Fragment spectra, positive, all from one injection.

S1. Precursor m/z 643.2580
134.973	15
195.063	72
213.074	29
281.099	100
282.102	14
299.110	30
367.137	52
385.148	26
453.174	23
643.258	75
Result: [M+Na]+ of C28H44O15, probably CC(O)CC(=O)OC(C)CC(=O)OC(C)CC(=O)OC(C)CC(=O)OC(C)CC(=O)OC(C)CC(=O)OC(C)CC(=O)O. Likely class: Carboxylic acids and derivatives. (p = 0.78). Retention 4.6 min.
Chance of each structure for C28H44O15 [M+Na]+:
  78% CC(O)CC(=O)OC(C)CC(=O)OC(C)CC(=O)OC(C)CC(=O)OC(C)CC(=O)OC(C)CC(=O)OC(C)CC(=O)O
  22% none of these
Peaks:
  195.063 C8H12NaO4+
  213.074 C8H14NaO5+
  281.099 C12H18NaO6+
  299.110 C12H20NaO7+
  643.258 C28H44NaO15+ precursor

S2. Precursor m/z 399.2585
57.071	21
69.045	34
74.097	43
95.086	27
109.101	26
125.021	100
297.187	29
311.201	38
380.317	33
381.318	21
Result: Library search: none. No confident formula. Low-mass fragments fit 109.101 C8H13+, 95.086 C7H11+, 74.097 C4H12N+, 69.045 C3H5N2+, 57.071 C4H9+. Retention 4.6 min.

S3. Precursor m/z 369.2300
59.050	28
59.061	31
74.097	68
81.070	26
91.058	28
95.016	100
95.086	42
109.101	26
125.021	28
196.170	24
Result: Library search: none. No confident formula. Low-mass fragments fit 109.101 C8H13+, 95.086 C7H11+, 81.070 C6H9+, 74.097 C4H12N+, 59.061 C2H7N2+, 59.050 C3H7O+. Retention 4.6 min.

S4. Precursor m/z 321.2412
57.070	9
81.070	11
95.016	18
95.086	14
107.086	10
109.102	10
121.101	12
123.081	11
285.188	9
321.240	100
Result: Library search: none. No confident formula. Low-mass fragments fit 121.101 C9H13+, 109.102 C8H13+, 107.086 C8H11+, 95.086 C7H11+, 81.070 C6H9+, 57.070 C4H9+. Retention 4.6 min.

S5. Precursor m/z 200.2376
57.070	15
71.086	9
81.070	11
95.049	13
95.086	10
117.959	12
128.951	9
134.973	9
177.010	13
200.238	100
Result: Best ion formula, uncertain: C13H30N+. Retention 4.7 min.

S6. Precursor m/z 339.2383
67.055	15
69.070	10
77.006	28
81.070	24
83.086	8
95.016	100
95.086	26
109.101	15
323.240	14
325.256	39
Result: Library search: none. No confident formula. Low-mass fragments fit 109.101 C8H13+, 95.086 C7H11+, 83.086 C6H11+, 81.070 C6H9+, 69.070 C5H9+, 67.055 C5H7+. Retention 4.7 min.

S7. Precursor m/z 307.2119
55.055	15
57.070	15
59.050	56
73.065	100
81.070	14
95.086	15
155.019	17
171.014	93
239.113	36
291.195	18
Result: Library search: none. No confident formula. Low-mass fragments fit 95.086 C7H11+, 81.070 C6H9+, 73.065 C4H9O+, 59.050 C3H7O+, 57.070 C4H9+, 55.055 C4H7+. Retention 4.7 min.

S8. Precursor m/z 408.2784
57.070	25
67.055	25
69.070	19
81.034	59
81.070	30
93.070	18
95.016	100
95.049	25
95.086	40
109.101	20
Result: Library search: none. Candidate ion formulas, none certain: C20H42NO5S+, score 0.56. Assuming C20H42NO5S+: fragment formulas: 109.101 C8H13+, 95.086 C7H11+, 95.049 C6H7O+, 95.016 C2H7O2S+, 93.070 C7H9+, 81.070 C6H9+, 81.034 C5H5O+, 69.070 C5H9+, 67.055 C5H7+, 57.070 C4H9+. Retention 4.7 min.

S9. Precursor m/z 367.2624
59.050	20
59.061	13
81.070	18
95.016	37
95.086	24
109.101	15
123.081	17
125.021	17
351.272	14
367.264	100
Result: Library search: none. No confident formula. Low-mass fragments fit 109.101 C8H13+, 95.086 C7H11+, 81.070 C6H9+, 59.061 C2H7N2+, 59.050 C3H7O+. Retention 4.7 min.

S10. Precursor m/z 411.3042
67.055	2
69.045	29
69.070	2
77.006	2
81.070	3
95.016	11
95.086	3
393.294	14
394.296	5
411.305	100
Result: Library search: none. Candidate ion formulas, none certain: C23H43N2O2S+, score 0.82. Top candidate: [M+H]+ of C23H42N2O2S. Assuming C23H43N2O2S+: fragments: 393.294 C23H41N2OS+, 95.086 C7H11+, 95.016 C2H7O2S+, 81.070 C6H9+, 77.006 C2H5OS+, 69.070 C5H9+, 69.045 C3H5N2+, 67.055 C5H7+. Neutral losses: H2O to 393.294. Retention 4.7 min.

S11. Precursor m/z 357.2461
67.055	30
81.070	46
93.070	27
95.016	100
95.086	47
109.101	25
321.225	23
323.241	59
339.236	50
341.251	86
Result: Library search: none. Candidate ion formulas, none certain: C20H37O3S+, score 0.72. Assuming C20H37O3S+: fragments: 339.236 C20H35O2S+, 321.225 C20H33OS+, 109.101 C8H13+, 95.086 C7H11+, 95.016 C2H7O2S+, 93.070 C7H9+, 81.070 C6H9+, 67.055 C5H7+. Neutral losses: H2O to 339.236, 2 H2O to 321.225. Retention 4.7 min.

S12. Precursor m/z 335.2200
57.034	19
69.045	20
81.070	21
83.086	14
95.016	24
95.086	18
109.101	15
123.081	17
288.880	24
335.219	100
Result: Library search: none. No confident formula. Low-mass fragments fit 109.101 C8H13+, 95.086 C7H11+, 83.086 C6H11+, 81.070 C6H9+, 69.045 C3H5N2+, 57.034 C3H5O+. Retention 4.7 min.

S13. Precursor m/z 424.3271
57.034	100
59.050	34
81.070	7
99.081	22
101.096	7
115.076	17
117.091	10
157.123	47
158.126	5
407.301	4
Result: [M+NH4]+ of C21H42O7; best candidate, uncertain: C=CCOCC(C)OCC(C)OCC(C)OCC(C)OCC(C)OCC(C)O. Likely class: Organooxygen compounds. (p = 0.61). Retention 4.7 min.
Chance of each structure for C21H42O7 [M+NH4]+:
  61% C=CCOCC(C)OCC(C)OCC(C)OCC(C)OCC(C)OCC(C)O
  3% C=CCOC(C)COC(C)COC(C)COC(C)COC(C)COC(C)CO (in silico)
  36% none of these
Peaks:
  57.034 C3H5O+
  59.050 C3H7O+
  81.070 C6H9+
  99.081 C6H11O+
  101.096 C6H13O+
  115.076 C6H11O2+
  117.091 C6H13O2+
  157.123 C9H17O2+
  407.301 C21H43O7+ loss of NH3

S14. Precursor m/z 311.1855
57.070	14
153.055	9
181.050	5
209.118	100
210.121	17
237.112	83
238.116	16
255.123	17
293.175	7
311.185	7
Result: Ion C17H27O5+, likely [M+H]+ of C17H26O5; structure open. (p = 0.87). Retention 4.7 min.
Peaks:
  57.070 C4H9+
  153.055 C8H9O3+ loss of C9H18O2
  181.050 C9H9O4+ loss of C8H18O
  209.118 C12H17O3+ loss of C5H10O2
  237.112 C13H17O4+ loss of C4H10O
  255.123 C13H19O5+ loss of C4H8
  293.175 C17H25O4+ loss of H2O
  311.185 C17H27O5+ precursor

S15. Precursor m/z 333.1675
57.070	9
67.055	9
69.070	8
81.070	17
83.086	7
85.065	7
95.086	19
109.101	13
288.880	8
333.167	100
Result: Best ion formula, uncertain: C17H26NaO5+. (p = 0.58). Retention 4.7 min.
Peaks:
  57.070 C4H9+
  67.055 C5H7+
  69.070 C5H9+
  81.070 C6H9+
  83.086 C6H11+
  85.065 C5H9O+
  95.086 C7H11+
  109.101 C8H13+
  333.167 C17H26NaO5+ precursor

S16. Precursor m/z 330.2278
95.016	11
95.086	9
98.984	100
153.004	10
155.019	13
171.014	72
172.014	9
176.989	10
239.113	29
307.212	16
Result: Best ion formula, uncertain: C17H32NO5+. Much of the strong signal is not assigned to this ion. Retention 4.8 min.

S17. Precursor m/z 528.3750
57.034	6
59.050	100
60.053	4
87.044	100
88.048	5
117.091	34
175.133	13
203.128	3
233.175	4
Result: Ion C25H54NO10+, likely [M+NH4]+ of C25H50O10; structure open. (p = 0.89). Retention 4.8 min.
Peaks:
  57.034 C3H5O+
  59.050 C3H7O+
  87.044 C4H7O2+
  117.091 C6H13O2+
  175.133 C9H19O3+

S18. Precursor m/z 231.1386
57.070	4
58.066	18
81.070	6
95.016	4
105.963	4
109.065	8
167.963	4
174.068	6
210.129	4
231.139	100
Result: Best ion formula, uncertain: C15H19O2+. Retention 4.8 min.

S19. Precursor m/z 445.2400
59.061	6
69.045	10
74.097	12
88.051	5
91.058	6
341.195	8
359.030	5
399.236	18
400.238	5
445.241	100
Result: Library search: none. No confident formula. Neutral losses: CH2O2 to 399.236. Low-mass fragments fit 74.097 C4H12N+, 69.045 C3H5N2+, 59.061 C2H7N2+. Retention 4.8 min.

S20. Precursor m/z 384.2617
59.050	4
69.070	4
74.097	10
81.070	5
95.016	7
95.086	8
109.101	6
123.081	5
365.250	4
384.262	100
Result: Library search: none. No confident formula. Low-mass fragments fit 109.101 C8H13+, 95.086 C7H11+, 81.070 C6H9+, 74.097 C4H12N+, 69.070 C5H9+, 59.050 C3H7O+. Retention 4.8 min.

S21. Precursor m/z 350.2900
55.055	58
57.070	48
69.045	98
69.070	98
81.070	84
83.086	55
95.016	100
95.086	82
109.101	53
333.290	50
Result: Ion C18H40NO5+, likely [M+NH4]+ of C18H36O5; structure open. (p = 0.91). Retention 4.8 min.
Peaks:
  55.055 C4H7+
  57.070 C4H9+
  69.070 C5H9+
  81.070 C6H9+
  83.086 C6H11+
  95.086 C7H11+
  109.101 C8H13+

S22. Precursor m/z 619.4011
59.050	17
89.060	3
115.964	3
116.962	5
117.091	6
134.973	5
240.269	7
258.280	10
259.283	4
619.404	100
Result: The ion is C30H60NaO11+. Another ion of the same compound would help confirm this. Retention 4.9 min.

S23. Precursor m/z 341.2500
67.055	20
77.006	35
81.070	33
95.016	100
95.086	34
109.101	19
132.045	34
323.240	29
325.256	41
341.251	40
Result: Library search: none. No confident formula. Neutral losses: H2O to 323.240. Low-mass fragments fit 109.101 C8H13+, 95.086 C7H11+, 81.070 C6H9+, 67.055 C5H7+. Retention 4.9 min.

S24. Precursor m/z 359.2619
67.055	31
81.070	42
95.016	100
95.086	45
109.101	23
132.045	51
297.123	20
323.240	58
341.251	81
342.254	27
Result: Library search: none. Candidate ion formulas, none certain: C20H39O3S+, score 0.58. Assuming C20H39O3S+: fragment formulas: 341.251 C20H37O2S+, 323.240 C20H35OS+, 109.101 C8H13+, 95.086 C7H11+, 95.016 C2H7O2S+, 81.070 C6H9+, 67.055 C5H7+. Neutral losses: H2O to 341.251, 2 H2O to 323.240. Retention 4.9 min.

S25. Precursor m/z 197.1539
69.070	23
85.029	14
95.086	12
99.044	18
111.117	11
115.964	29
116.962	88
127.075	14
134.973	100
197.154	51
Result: The ion is C12H21O2+. Much of the strong signal is not assigned to this ion. Retention 4.9 min.

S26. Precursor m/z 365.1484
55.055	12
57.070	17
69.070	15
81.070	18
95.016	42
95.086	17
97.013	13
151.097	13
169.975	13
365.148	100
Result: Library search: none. No confident formula. Low-mass fragments fit 95.086 C7H11+, 81.070 C6H9+, 69.070 C5H9+, 57.070 C4H9+, 55.055 C4H7+. Retention 4.9 min.

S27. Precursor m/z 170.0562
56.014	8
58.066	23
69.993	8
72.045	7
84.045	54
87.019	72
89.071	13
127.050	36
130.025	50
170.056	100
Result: Ion C6H8N3O3+, likely [M+H]+ of C6H7N3O3; structure open. (p = 0.82). Retention 4.9 min.
Chance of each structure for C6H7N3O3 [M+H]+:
  12% 6-prop-2-enoxy-1H-1,3,5-triazine-2,4-dione, C=CCOc1nc(=O)[nH]c(=O)[nH]1
  12% 1-prop-2-enyl-1,3,5-triazinane-2,4,6-trione, C=CCn1c(=O)[nH]c(=O)[nH]c1=O
  76% none of these
Peaks:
  56.014 C2H2NO+ loss of C4H6N2O2
  58.066 C3H8N+ loss of C3N2O3
  69.993 C2NO2+ loss of C4H8N2O
  72.045 C3H6NO+ loss of C3H2N2O2
  84.045 C4H6NO+ loss of C2H2N2O2
  87.019 C2H3N2O2+ loss of C4H5NO
  127.050 C5H7N2O2+ loss of HNCO
  130.025 C3H4N3O3+ loss of C3H4
  170.056 C6H8N3O3+ precursor

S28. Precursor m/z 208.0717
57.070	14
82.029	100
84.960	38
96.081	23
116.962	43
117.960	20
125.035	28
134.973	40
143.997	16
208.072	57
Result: Best ion formula, uncertain: C9H10N3O3+. Retention 4.9 min.

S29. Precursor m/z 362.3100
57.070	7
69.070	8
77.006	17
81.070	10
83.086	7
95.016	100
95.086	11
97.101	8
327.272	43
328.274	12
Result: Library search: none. No confident formula. Neutral losses: H2O + NH3 to 327.272. Low-mass fragments fit 97.101 C7H13+, 95.086 C7H11+, 83.086 C6H11+, 81.070 C6H9+, 69.070 C5H9+, 57.070 C4H9+. Retention 4.9 min.

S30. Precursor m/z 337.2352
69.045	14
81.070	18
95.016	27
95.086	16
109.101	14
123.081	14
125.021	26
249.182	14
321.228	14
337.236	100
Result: Ion C18H34NaO4+, likely [M+Na]+ of C18H34O4; structure open. Another ion of the same compound would help confirm this. (p = 0.81). Retention 5.0 min.
Peaks:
  81.070 C6H9+
  95.086 C7H11+
  109.101 C8H13+
  123.081 C8H11O+
  125.021 C4H6NaO3+
  249.182 C14H26NaO2+ loss of C4H8O2
  337.236 C18H34NaO4+ precursor

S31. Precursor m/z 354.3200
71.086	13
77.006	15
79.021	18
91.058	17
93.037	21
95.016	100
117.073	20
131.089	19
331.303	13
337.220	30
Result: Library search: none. No confident formula. Low-mass fragments fit 71.086 C5H11+. Retention 5.0 min.

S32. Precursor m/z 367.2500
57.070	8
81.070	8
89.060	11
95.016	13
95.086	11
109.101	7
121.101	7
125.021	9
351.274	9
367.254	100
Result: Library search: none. No confident formula. Low-mass fragments fit 121.101 C9H13+, 109.101 C8H13+, 95.086 C7H11+, 89.060 C4H9O2+, 81.070 C6H9+, 57.070 C4H9+. Often a marker: 89.060 (polyethylene glycol unit); isomers are possible. Retention 5.0 min.

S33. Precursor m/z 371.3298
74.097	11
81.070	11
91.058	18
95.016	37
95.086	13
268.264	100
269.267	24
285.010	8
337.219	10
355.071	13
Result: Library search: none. No confident formula. Low-mass fragments fit 95.086 C7H11+, 81.070 C6H9+, 74.097 C4H12N+. Retention 5.0 min.

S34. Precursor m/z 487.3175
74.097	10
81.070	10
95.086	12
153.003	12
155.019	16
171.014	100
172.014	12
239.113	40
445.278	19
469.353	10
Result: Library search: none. No confident formula. Low-mass fragments fit 95.086 C7H11+, 81.070 C6H9+, 74.097 C4H12N+. Retention 5.0 min.

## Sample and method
Acquired on: Q Exactive
Study design: Data set from a Q Exactive LC-MS/MS study of a cyclic peptide natural product, 94NPD2, which is similar to veraguamides. The runs include the sample, related fraction, blanks and a standard mix; no comparison between biological conditions is designed.
Preparation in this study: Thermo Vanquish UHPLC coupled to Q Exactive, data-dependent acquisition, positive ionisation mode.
Sample: method: Q Exactive, Vanquish, DDA, positive mode
Study: cyclic peptide 94NPD2 - positive mode
Accession: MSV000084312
